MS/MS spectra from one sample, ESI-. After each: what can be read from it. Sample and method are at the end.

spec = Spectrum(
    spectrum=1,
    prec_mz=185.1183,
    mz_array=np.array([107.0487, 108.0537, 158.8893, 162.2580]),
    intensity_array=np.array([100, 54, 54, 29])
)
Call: Composition C10H17O3-; not identified further. A better scan would help confirm this. Much of the strong signal is not assigned to this ion. Observed at 5.2 min. CE 15.

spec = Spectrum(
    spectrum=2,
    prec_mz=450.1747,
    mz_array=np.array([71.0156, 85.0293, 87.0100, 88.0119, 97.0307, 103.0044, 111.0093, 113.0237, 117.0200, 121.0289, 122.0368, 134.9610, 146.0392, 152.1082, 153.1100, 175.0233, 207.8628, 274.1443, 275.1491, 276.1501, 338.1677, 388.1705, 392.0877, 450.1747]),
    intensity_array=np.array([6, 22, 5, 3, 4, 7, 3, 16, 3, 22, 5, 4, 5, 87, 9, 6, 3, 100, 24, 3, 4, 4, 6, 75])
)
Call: C22H28NO9-; most likely C22H29NO9 as [M-H]-. No structure assigned. Class: Organooxygen compounds. Confidence 0.90. Observed at 5.1 min. CE 15.
Assigned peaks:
- m/z 85.0293 C4H5O2-
- m/z 87.0100 C3H3O3-
- m/z 97.0307 C5H5O2-
- m/z 103.0044 C3H3O4-
- m/z 113.0237 C5H5O3-
- m/z 121.0289 C7H5O2-
- m/z 152.1082 C9H14NO-
- m/z 274.1443 C16H20NO3-
- m/z 450.1747 C22H28NO9- (precursor)

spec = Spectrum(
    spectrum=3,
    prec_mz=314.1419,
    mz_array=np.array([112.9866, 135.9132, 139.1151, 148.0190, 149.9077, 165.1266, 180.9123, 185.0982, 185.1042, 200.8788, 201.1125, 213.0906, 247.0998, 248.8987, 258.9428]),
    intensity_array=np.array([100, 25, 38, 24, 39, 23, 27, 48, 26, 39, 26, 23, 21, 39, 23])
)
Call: Tentative composition C15H24NO4S-. A better scan would help confirm this. Observed at 5.1 min. CE 15.

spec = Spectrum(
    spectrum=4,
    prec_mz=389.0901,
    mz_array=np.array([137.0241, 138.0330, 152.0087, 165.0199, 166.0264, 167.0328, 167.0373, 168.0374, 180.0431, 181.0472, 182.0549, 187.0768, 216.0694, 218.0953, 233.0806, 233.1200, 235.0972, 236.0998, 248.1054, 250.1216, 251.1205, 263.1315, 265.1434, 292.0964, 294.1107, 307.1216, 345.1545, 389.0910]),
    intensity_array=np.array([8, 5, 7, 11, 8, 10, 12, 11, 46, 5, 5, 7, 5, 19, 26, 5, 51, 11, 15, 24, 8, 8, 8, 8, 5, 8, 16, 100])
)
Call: Tentative composition C16H21O9S-. Confidence 0.75. Observed at 4.9 min. CE 15.
Assigned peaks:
- m/z 137.0241 C7H5O3-
- m/z 165.0199 C8H5O4-
- m/z 167.0373 C5H11O4S-
- m/z 187.0768 C12H11O2-
- m/z 233.0806 C13H13O4-
- m/z 235.0972 C13H15O4-
- m/z 263.1315 C15H19O4-
- m/z 265.1434 C15H21O4-
- m/z 307.1216 C16H19O6- loss of H2O3S
- m/z 389.0910 C16H21O9S- (precursor)

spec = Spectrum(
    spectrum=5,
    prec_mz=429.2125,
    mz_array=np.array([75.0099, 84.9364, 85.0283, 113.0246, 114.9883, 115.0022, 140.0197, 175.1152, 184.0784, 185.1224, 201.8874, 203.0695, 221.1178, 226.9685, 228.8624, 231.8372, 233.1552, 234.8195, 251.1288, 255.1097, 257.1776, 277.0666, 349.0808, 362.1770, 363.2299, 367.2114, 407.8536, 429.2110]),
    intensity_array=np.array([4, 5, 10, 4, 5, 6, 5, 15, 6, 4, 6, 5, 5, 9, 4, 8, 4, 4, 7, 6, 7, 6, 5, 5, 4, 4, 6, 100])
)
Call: Not annotated. Observed at 5.3 min. CE 15.

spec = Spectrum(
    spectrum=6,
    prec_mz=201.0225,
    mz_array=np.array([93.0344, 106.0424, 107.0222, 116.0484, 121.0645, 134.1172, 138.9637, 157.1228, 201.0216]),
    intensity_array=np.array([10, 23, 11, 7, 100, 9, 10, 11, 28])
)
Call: Composition C8H9O4S-; not identified further. A better scan would help confirm this. Observed at 4.7 min. CE 15.

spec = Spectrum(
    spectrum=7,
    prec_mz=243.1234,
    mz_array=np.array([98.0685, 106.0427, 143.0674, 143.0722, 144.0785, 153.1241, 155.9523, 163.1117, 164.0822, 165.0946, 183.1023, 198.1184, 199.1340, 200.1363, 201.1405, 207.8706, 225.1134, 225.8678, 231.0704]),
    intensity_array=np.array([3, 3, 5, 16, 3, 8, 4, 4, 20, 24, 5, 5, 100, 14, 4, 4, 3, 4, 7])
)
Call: Composition C12H19O5-; not identified further. A better scan would help confirm this. Confidence 0.92. Observed at 5.2 min. CE 15.
Assigned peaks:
- m/z 143.0722 C7H11O3-
- m/z 163.1117 C11H15O- loss of CH4O4
- m/z 183.1023 C10H15O3- loss of C2H4O2
- m/z 199.1340 C11H19O3- loss of CO2

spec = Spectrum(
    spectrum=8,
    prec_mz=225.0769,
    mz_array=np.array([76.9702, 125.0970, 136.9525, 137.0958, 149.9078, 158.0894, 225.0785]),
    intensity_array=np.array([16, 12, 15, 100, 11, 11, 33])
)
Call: Tentative composition C11H13O5-. A better scan would help confirm this. Observed at 5.0 min. CE 15.

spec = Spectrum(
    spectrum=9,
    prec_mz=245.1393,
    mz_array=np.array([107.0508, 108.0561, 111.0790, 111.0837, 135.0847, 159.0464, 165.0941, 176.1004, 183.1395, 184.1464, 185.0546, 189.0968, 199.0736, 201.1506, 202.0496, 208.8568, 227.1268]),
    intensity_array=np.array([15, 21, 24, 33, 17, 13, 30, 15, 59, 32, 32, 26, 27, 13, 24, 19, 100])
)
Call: C12H21O5-; most likely C12H22O5 as [M-H]-. No structure assigned. Much of the strong signal is not assigned to this ion. Observed at 4.7 min. CE 15.

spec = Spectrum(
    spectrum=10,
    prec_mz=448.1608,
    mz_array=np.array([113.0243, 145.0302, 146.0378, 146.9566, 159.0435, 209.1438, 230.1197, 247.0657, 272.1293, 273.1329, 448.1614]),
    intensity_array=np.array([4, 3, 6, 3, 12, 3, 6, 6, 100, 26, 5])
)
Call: Tentative composition C22H26NO9-. Confidence 0.69. Observed at 5.4 min. CE 15.
Assigned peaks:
- m/z 113.0243 C5H5O3-
- m/z 230.1197 C14H16NO2-
- m/z 272.1293 C16H18NO3-
- m/z 448.1614 C22H26NO9- (precursor)
Ranked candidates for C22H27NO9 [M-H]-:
- O=C(O)C1OC(Oc2ccc3c4c2OC2C(O)CCC5C(C3)NCCC452)C(O)C(O)C1O, p=38%
- none of these, p=62%

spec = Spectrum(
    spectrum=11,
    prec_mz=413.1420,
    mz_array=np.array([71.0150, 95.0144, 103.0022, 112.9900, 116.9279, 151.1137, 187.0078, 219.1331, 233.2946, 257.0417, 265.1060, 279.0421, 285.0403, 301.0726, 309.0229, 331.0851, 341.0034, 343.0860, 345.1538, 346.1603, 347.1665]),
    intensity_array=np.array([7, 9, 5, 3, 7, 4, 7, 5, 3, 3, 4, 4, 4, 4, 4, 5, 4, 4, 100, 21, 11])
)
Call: Unknown. Observed at 5.2 min. CE 15.

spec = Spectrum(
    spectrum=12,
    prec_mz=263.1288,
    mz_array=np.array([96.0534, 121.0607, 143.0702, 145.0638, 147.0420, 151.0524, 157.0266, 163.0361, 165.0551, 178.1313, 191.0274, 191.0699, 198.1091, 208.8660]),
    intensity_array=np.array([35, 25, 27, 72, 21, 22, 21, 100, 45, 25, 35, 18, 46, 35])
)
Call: Tentative composition C15H19O4-. Much of the strong signal is not assigned to this ion. Observed at 5.3 min. CE 15.

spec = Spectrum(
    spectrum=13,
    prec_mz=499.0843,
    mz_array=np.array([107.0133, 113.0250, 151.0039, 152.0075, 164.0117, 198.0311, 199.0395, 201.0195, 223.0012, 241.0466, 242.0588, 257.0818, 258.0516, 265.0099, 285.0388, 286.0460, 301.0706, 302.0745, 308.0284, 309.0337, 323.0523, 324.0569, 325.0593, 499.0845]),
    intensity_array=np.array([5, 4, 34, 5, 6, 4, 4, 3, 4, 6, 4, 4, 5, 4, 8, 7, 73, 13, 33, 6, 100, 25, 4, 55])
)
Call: C22H20NaO12-; most likely C22H22O12 as [M+Na-2H]-. No structure assigned. This ion alone may not settle the call. Confidence 0.78. Observed at 5.2 min. CE 15.
Assigned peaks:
- m/z 241.0466 C12H10NaO4-
- m/z 323.0523 C16H12NaO6-
- m/z 499.0845 C22H20NaO12- (precursor)

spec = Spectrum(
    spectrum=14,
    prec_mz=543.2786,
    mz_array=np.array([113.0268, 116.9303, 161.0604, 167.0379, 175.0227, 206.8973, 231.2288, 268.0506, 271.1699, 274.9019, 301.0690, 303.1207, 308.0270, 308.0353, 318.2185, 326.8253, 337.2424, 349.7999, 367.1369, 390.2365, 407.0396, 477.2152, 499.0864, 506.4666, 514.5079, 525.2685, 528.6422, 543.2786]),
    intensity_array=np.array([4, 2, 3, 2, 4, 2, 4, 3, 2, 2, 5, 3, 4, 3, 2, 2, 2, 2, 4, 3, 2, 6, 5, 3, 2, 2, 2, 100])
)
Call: Neutral losses: H2O to 525.2685. Observed at 5.0 min. CE 15.

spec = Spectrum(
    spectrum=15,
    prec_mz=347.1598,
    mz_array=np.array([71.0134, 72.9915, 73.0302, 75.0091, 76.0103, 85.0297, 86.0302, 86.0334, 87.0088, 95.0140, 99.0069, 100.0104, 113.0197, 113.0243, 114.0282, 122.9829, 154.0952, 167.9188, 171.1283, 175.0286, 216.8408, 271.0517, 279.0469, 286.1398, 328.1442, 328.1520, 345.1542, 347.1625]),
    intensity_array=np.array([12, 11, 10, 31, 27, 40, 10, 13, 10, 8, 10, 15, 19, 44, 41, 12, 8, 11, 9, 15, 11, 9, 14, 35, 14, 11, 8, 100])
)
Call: Neutral losses: C6H8O6 to 171.1283. Observed at 4.9 min. CE 15.

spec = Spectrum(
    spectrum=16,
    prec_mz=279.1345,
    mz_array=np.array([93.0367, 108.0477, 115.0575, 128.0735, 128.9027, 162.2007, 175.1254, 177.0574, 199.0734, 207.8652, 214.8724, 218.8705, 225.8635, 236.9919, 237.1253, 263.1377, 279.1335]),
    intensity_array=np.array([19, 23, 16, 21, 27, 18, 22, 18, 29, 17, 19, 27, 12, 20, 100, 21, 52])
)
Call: Ranked ion formulas (unconfirmed): C14H19N2O4-, score 0.26. Neutral losses: C2H2O to 237.1253. Observed at 4.8 min. CE 15.

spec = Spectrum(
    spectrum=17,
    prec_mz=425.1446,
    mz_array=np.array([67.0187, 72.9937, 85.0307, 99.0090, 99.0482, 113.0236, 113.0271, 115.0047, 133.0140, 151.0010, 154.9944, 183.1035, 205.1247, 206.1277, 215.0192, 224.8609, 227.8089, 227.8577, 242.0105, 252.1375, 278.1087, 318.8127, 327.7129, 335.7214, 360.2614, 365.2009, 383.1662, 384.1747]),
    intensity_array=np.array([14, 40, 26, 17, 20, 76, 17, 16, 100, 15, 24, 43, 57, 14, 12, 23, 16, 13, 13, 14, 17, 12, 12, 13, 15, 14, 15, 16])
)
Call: Tentative composition C20H25O10-. This ion alone may not settle the call. Confidence 0.74. Observed at 4.7 min. CE 15.
Assigned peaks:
- m/z 67.0187 C4H3O-
- m/z 72.9937 C2HO3-
- m/z 85.0307 C4H5O2-
- m/z 99.0090 C4H3O3-
- m/z 113.0236 C5H5O3-
- m/z 115.0047 C4H3O4-
- m/z 133.0140 C4H5O5-
- m/z 183.1035 C10H15O3-
- m/z 205.1247 C13H17O2-
- m/z 215.0192 C8H7O7-

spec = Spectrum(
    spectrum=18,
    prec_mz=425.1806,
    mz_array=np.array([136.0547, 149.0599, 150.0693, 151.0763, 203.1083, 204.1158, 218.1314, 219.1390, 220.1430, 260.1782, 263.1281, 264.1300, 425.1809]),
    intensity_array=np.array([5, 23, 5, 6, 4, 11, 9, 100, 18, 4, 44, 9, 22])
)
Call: C21H29O9-; most likely C21H30O9 as [M-H]-. No structure assigned. Confidence 0.78. Observed at 5.1 min. CE 15.
Assigned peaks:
- m/z 149.0599 C9H9O2-
- m/z 151.0763 C9H11O2-
- m/z 219.1390 C14H19O2-
- m/z 263.1281 C15H19O4-
- m/z 425.1809 C21H29O9- (precursor)
Ranked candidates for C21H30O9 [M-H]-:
- gamma-CEHC Glc, Cc1c(OC2OC(CO)C(O)C(O)C2O)cc2c(c1C)OC(C)(CCC(=O)O)CC2, p=44%
- none of these, p=56%

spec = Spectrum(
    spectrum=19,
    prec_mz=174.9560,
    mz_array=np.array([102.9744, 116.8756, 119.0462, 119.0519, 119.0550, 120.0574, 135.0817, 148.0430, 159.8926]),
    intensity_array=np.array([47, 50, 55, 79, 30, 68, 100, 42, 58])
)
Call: Tentative composition CH5O6P2-. Much of the strong signal is not assigned to this ion. Observed at 5.0 min. CE 15.

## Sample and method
MS platform: Waters SYNAPT G2-S
